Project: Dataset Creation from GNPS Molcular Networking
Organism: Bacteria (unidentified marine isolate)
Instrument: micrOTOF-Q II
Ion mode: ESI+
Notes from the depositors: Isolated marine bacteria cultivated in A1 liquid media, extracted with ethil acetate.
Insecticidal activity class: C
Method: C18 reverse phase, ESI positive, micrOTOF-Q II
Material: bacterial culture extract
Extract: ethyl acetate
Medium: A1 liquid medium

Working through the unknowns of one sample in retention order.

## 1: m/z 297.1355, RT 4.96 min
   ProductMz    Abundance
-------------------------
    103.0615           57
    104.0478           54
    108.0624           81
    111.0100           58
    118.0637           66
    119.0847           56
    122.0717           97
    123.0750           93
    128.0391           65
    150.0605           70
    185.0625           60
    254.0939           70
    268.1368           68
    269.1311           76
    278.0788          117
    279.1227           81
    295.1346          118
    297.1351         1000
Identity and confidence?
Precursor loses H2O to 279.1227.

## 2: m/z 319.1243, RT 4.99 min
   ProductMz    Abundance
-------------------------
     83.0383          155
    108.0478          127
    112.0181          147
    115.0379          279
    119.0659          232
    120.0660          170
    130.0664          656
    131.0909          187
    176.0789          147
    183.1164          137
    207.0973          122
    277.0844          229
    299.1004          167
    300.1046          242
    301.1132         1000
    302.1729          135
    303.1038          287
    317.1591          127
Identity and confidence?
Precursor loses H2O to 301.1132.

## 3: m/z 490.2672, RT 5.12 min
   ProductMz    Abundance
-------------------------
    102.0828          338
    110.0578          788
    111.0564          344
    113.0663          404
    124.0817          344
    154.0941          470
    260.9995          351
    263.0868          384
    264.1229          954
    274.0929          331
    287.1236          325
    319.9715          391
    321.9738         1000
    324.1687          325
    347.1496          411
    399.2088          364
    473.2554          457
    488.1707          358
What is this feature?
By mass alone: 111.0564 C5H7N2O+.

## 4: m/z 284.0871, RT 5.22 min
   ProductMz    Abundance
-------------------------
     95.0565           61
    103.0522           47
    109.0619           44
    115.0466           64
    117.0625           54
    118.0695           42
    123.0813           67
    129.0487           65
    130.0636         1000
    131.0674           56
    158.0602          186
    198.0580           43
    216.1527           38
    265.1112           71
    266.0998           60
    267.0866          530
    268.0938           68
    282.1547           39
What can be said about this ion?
Formula candidates: C11H14N3O6+ (59% of fragment height).

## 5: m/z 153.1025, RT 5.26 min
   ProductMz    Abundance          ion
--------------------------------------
     81.8820           98
     92.0458           63
     94.0573          203
     95.0579          621
     97.0689           60
    107.0593          654 C6H7N2+ (C2H6O lost)
    108.0691           82
    109.0784          128
    110.0841           79
    118.0655           53 C8H8N+ (H2O + NH3 lost)
    121.0711          298
    122.0834          303
    123.0893         1000 C7H11N2+ (CH2O lost)
    124.0872           78
    125.0605          212
    133.0700           88
    135.0905          963 C8H11N2+ (H2O lost)
    136.0951          282
What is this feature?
Likely formula C8H12N2O ([M+H]+, ion C8H13N2O+). Likely class: Diazines. A better scan would help confirm this. Estimated probability 0.87.
Candidates for C8H12N2O [M+H]+, with the chance of each: 2-(3,6-dimethylpyrazin-2-yl)ethanol, Cc1cnc(C)c(CCO)n1, p=13% | CCc1cncc(CCO)n1 (in silico), p=3% | Cc1cnc(CCO)c(C)n1 (in silico), p=3% | CCc1cnc(CCO)cn1 (in silico), p=3% | something else, p=78%

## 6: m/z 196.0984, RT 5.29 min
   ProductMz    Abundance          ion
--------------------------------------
     93.0546          104 C3H9O3+ (C7H5N lost)
     94.0626          157
     96.0678          217
    102.0746          109
    104.0433          263
    106.0618          176
    107.0368          111
    108.0565          150
    109.0604          147
    110.0580          121 C6H8NO+ (C4H6O2 lost)
    113.0656          123
    121.0658          140 C8H9O+ (C2H5NO2 lost)
    122.0585         1000 C7H8NO+ (C3H6O2 lost)
    123.0655          292
    125.0633          135
    134.0715          118
    146.0548          118
    151.0987          140
Annotation?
Ion formula probably C10H14NO3+. Estimated probability 0.60.

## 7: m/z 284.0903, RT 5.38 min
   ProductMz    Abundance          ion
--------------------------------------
    103.0497          124
    107.0491           33
    116.0532           75
    121.0762           42
    128.0465           73 C7H7NNa+ (C7H8O4 lost)
    130.0634         1000
    131.0596           35
    158.0562          151 C8H9NNaO+ (C6H6O3 lost)
    159.0641          112 C7H11O4+ (C7H4NNa lost)
    170.0585           38
    257.0788           33
    265.1143           63
    266.0766           32
    267.0868          922
    268.0865          222
Annotation?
Ion formula probably C14H15NNaO4+. Another ion of the same compound would help confirm this. Estimated probability 0.62.

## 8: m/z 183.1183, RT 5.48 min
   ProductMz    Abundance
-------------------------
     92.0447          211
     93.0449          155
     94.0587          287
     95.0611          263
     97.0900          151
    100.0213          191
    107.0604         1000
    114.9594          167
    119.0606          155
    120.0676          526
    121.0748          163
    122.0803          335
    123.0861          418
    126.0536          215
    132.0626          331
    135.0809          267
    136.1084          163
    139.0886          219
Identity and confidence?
By mass alone: 122.0803 C4H12NO3+.

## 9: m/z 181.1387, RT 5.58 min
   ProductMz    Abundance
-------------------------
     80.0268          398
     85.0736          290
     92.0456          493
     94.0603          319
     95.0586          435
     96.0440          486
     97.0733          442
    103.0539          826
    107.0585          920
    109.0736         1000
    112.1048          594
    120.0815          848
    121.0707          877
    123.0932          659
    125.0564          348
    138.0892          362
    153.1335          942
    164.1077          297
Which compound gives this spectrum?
Not annotated.

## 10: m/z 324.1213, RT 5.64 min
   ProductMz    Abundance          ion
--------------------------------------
    110.0490           73
    115.0484           82
    123.0749           61
    130.0614          313 C7H9NNa+ (C10H10O4 lost)
    132.0661           69
    158.0650          179
    159.0620          121 C5H12NaO4+ (C12H7N lost)
    195.0928           65
    235.1058           64 C15H16NaO+ (C2H3NO3 lost)
    262.0992          162
    264.1067          342
    265.1218          112 C16H18NaO2+ (CHNO2 lost)
    281.1443           58
    290.0889          811
    291.0919          186
    305.1522           76
    307.1193         1000
    308.1282          223
Annotation?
Ion formula probably C17H19NNaO4+. Estimated probability 0.58.

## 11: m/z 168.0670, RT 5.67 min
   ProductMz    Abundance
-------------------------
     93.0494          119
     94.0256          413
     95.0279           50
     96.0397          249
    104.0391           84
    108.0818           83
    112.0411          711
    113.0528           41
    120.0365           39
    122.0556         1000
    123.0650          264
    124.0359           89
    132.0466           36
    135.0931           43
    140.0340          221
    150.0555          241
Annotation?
Precursor loses H2O to 150.0555, C2H4 to 140.0340. By mass alone: 108.0818 C7H10N+.

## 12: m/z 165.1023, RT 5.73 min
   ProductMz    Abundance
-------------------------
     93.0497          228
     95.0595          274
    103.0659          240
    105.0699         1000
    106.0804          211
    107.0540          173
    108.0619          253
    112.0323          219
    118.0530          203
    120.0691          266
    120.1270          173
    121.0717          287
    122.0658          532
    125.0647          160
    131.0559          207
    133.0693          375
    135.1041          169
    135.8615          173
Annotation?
Likely formula C9H12N2O ([M+H]+, ion C9H13N2O+). Some main peaks are unassigned, so the spectrum may be mixed.

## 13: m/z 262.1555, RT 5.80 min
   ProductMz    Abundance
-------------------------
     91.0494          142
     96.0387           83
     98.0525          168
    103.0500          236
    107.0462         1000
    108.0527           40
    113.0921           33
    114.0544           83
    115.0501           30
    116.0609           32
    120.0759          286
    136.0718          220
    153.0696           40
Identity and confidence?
Formula candidates: C14H20N3O2+ (66% of fragment height).

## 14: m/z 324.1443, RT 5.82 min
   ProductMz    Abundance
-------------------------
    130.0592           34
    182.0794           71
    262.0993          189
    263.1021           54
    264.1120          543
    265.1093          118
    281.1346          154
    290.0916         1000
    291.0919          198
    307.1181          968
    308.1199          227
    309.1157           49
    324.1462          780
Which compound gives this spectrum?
Precursor loses NH3 to 307.1181, HNCO to 281.1346.

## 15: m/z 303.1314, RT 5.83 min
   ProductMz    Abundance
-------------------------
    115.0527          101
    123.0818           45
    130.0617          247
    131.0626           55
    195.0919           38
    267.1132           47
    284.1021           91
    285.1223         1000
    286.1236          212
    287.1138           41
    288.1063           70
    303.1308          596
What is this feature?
Formula candidates: C16H19N2O4+ (64% of fragment height).

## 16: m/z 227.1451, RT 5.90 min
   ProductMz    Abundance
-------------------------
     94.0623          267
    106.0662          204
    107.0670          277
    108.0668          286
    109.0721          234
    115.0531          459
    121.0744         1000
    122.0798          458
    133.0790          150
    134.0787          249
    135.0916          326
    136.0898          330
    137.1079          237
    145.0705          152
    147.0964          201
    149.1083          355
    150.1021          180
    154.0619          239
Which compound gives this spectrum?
Not annotated.

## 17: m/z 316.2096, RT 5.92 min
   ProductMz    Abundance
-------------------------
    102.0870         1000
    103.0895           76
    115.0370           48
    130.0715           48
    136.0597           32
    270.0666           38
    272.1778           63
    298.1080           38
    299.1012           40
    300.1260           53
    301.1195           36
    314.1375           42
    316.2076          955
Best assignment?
Ion formula probably C16H30NO5+. A better scan would help confirm this.

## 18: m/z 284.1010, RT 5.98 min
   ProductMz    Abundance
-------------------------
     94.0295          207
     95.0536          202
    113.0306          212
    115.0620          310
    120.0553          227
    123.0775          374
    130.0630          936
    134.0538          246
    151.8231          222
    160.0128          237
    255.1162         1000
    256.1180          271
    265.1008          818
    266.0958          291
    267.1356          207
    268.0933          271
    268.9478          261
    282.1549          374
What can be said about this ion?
No confident match or formula.

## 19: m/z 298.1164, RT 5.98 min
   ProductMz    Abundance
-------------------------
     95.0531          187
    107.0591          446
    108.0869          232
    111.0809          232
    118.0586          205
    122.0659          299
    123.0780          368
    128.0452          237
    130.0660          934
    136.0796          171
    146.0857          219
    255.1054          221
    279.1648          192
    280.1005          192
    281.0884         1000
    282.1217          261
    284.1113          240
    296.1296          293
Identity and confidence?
Precursor loses NH3 to 281.0884.

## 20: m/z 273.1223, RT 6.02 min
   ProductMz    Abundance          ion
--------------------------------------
    103.0574           31
    115.0526          115 C9H7+ (C6H10N2O3 lost)
    123.0775          175 C3H11N2O3+ (C12H6 lost)
    128.0493           31 C9H6N+ (C6H11NO3 lost)
    129.0645           24 C5H9N2O2+ (C10H8O lost)
    130.0617           69
    131.0706           33 C6H11O3+ (C9H6N2 lost)
    140.0453           22
    142.0607           19
    154.0668           26
    155.0795           19 C7H11N2O2+ (C8H6O lost)
    160.0919           20
    182.0784           23 C9H12NO3+ (C6H5N lost)
    195.0852           21
    255.1153          140
    256.1122           79
    271.1318           35
    273.1243         1000 C15H17N2O3+ precursor
Best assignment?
Ion formula probably C15H17N2O3+. A better scan would help confirm this. Estimated probability 0.73.

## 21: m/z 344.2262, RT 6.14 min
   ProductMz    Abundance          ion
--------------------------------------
     96.0720           38
    106.0667           38
    133.0863          200 C6H13O3+ (*CCOCCOCCO)
    265.0947           33
    282.1186           49
    283.1737          118 C12H27O7+ (*OCCOCCOCCOCCOCCOCCO)
    284.1789           47
    285.1862           36
    327.2005         1000 C14H31O8+ (NH3 lost)
    328.1962          193 C13H30NO8+ (CH4 lost)
    342.1620           51
What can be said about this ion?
Likely heptaethylene glycol, OCCOCCOCCOCCOCCOCCOCCO (C14H30O8, [M+NH4]+). A better scan would help confirm this. Estimated probability 0.79.
Candidates for C14H30O8 [M+NH4]+, with the chance of each: heptaethylene glycol, OCCOCCOCCOCCOCCOCCOCCO, p=79% | something else, p=21%

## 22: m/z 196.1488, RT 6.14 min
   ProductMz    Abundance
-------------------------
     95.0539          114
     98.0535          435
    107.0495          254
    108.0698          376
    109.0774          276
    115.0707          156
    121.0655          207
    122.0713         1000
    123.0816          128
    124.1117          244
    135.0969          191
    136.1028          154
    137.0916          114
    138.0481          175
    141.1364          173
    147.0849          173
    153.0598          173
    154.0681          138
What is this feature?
By mass alone: 123.0816 C8H11O+.

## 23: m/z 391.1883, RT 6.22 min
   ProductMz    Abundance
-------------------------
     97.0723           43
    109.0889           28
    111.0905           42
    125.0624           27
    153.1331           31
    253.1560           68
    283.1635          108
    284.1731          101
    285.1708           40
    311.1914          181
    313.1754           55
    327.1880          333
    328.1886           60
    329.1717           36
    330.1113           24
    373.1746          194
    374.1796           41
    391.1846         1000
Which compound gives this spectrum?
Precursor loses H2O to 373.1746. Formula candidates: C20H27N2O6+ (80% of fragment height).

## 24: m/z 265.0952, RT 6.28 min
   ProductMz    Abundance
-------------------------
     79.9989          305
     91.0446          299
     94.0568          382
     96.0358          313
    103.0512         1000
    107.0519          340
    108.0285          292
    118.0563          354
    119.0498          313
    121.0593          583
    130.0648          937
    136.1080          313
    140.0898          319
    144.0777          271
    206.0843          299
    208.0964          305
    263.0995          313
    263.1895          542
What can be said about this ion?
Ion formula probably C16H13N2O2+. Another ion of the same compound would help confirm this.

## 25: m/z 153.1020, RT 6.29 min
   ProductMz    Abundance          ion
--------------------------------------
     93.0474          287
     94.0482          361
     95.0583          241 C5H7N2+ (C3H6O lost)
    106.0636          278 C7H8N+ (CH5NO lost)
    107.0584          796 C6H7N2+ (C2H6O lost)
    108.0609          199
    110.0820          435
    119.0641          301
    119.1352           60
    120.0623          449
    121.0721          153
    122.0793          315
    123.0884          625
    135.0909         1000 C8H11N2+ (H2O lost)
    153.1040          167
What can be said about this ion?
Ion formula probably C8H13N2O+. This spectrum alone may not be enough to confirm it. Estimated probability 0.66.
Candidates for C8H12N2O [M+H]+, with the chance of each: 2-(3,6-dimethylpyrazin-2-yl)ethanol, Cc1cnc(C)c(CCO)n1, p=22% | 2-(5,6-dimethylpyrazin-2-yl)ethanol, Cc1ncc(CCO)nc1C, p=4% | Cc1cnc(CCO)c(C)n1 (in silico), p=4% | something else, p=70%
